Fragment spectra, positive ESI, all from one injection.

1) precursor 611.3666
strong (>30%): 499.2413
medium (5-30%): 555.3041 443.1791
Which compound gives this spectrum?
Neutral losses: C4H8 to 555.3041. Fragments: 555.3041 C36H44O3P+, 499.2413 C32H36O3P+, 443.1791 C28H28O3P+. Best ion formula, uncertain: C40H52O3P+. Estimated probability 0.66. Observed at 974 s.
Candidates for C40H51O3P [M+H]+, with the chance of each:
  CC(C)(C)c1ccc(OP(Oc2ccc(-c3ccccc3)cc2)Oc2ccc(C(C)(C)C)cc2C(C)(C)C)c(C(C)(C)C)c1 (in silico) 0.10
  other 0.90

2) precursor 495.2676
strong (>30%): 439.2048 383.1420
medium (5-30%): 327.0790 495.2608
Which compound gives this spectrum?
Neutral losses: C4H8 to 439.2048. Peaks explained: 439.2048 C26H32O4P+, 383.1420 C22H24O4P+, 327.0790 C18H16O4P+. [M+H]+ of C30H39O4P; best candidate, uncertain: tris(4-tert-butylphenyl) phosphate, CC(C)(C)c1ccc(OP(=O)(Oc2ccc(C(C)(C)C)cc2)Oc2ccc(C(C)(C)C)cc2)cc1. Estimated probability 0.53. Observed at 901 s.
Candidates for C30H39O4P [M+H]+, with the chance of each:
  tris(4-tert-butylphenyl) phosphate, CC(C)(C)c1ccc(OP(=O)(Oc2ccc(C(C)(C)C)cc2)Oc2ccc(C(C)(C)C)cc2)cc1 0.53
  Tris(tert-butylphenyl) phosphate, CC(C)(C)c1ccccc1OP(=O)(Oc1ccccc1C(C)(C)C)Oc1ccccc1C(C)(C)C 0.09
  tris[4-(2-methylpropyl)phenyl] phosphate, CC(C)Cc1ccc(OP(=O)(Oc2ccc(CC(C)C)cc2)Oc2ccc(CC(C)C)cc2)cc1 0.06
  other 0.32

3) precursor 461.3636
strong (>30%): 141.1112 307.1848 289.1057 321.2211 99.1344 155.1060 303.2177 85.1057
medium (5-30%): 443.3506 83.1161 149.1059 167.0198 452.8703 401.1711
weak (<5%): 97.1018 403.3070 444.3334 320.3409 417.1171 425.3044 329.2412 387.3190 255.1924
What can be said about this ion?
Ion formula C29H49O4+; adduct and structure open. A better scan would help confirm this. Some main peaks are unassigned, so the spectrum may be mixed. Observed at 939 s.

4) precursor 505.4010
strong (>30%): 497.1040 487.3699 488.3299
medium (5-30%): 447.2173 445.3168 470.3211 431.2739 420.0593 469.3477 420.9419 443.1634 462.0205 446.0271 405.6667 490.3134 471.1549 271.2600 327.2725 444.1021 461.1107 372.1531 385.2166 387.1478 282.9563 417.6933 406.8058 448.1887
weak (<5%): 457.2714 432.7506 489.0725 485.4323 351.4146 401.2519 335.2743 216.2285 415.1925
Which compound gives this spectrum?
Best ion formula, uncertain: C30H53N2O4+. A better scan would help confirm this. Observed at 947 s.

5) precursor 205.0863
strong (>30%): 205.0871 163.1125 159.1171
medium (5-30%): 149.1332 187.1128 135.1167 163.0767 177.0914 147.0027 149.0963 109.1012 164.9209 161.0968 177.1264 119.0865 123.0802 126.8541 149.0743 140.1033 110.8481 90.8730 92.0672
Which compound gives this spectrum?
Neutral losses: CO to 177.0914, C2H2O to 163.0767, CO2 to 161.0968, C3H2O3 to 119.0865. Best ion formula, uncertain: C12H13O3+. A better scan would help confirm this. Observed at 924 s.

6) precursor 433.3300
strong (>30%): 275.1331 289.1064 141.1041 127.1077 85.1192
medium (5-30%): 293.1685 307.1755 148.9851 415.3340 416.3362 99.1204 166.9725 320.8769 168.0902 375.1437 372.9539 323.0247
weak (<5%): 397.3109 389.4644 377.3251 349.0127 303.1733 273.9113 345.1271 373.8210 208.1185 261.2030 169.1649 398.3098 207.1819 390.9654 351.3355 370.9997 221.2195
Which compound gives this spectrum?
Best ion formula, uncertain: C27H45O4+. A better scan would help confirm this. Some main peaks are unassigned, so the spectrum may be mixed. Observed at 944 s.

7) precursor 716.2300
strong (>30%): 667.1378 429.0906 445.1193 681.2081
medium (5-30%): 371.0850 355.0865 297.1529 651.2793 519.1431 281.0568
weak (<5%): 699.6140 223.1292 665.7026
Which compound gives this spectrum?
Reads as siloxane background ion. A better scan would help confirm this. Estimated probability 0.93. Observed at 909 s.

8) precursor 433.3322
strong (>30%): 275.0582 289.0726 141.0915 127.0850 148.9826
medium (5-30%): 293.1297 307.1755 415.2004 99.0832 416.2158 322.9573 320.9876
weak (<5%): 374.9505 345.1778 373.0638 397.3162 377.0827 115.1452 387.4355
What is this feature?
Best ion formula, uncertain: C27H45O4+. A better scan would help confirm this. Some main peaks are unassigned, so the spectrum may be mixed. Observed at 921 s.

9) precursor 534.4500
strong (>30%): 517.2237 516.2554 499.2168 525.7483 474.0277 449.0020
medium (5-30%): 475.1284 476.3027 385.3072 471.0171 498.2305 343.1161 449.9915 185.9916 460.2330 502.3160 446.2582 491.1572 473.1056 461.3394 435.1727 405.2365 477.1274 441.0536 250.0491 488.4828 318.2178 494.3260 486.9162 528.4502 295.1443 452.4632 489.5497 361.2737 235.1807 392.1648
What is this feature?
Best ion formula, uncertain: C33H60NO4+. A better scan would help confirm this. Some main peaks are unassigned, so the spectrum may be mixed. Observed at 924 s.

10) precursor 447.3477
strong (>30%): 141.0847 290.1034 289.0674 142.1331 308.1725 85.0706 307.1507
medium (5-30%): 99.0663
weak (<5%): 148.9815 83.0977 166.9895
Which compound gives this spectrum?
Best ion formula, uncertain: C28H47O4+. A better scan would help confirm this. Some main peaks are unassigned, so the spectrum may be mixed. Observed at 906 s.

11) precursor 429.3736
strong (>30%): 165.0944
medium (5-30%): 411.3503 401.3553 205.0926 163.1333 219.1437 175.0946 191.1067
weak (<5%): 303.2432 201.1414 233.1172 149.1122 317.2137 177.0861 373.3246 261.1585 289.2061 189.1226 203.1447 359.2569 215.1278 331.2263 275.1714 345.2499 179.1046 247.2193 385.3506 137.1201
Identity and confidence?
Best ion formula, uncertain: C29H49O2+. Some main peaks are unassigned, so the spectrum may be mixed. Observed at 942 s.

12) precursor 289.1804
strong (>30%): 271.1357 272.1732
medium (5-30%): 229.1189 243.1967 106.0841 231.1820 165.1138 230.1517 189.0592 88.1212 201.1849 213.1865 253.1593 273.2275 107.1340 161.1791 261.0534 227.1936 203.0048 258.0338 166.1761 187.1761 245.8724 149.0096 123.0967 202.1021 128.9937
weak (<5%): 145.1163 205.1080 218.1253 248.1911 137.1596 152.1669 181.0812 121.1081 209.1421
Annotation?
Neutral losses: 2 H2O to 253.1593. Best ion formula, uncertain: C18H25O3+. A better scan would help confirm this. Some main peaks are unassigned, so the spectrum may be mixed. Observed at 931 s.

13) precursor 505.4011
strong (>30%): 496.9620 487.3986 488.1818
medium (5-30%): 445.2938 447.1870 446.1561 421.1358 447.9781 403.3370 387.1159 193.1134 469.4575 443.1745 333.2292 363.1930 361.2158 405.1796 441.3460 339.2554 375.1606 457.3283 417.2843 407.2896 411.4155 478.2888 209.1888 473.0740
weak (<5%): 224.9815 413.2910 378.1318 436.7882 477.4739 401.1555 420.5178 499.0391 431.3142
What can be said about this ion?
Best ion formula, uncertain: C30H53N2O4+. A better scan would help confirm this. Some main peaks are unassigned, so the spectrum may be mixed. Observed at 973 s.

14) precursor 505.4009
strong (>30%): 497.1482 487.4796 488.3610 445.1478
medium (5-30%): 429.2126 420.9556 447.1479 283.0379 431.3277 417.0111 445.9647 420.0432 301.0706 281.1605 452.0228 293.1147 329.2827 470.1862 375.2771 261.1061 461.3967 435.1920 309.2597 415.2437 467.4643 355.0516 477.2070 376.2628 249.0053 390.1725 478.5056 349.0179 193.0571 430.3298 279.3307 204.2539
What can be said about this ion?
Best ion formula, uncertain: C30H53N2O4+. A better scan would help confirm this. Observed at 906 s.

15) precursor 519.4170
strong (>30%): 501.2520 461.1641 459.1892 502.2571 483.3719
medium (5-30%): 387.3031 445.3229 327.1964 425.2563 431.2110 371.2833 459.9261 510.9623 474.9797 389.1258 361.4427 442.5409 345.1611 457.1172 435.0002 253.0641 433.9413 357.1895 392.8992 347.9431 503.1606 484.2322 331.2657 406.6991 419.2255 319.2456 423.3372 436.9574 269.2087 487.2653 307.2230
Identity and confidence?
Best ion formula, uncertain: C31H55N2O4+. A better scan would help confirm this. Observed at 958 s.

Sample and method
Source: Homo sapiens
Acquired on: LTQ Velos ETD
Sample: clinical group: reference population, no known metabolic disease; method: LC-MS/MS lipidomics, positive mode; material: cerebrospinal fluid
Dataset: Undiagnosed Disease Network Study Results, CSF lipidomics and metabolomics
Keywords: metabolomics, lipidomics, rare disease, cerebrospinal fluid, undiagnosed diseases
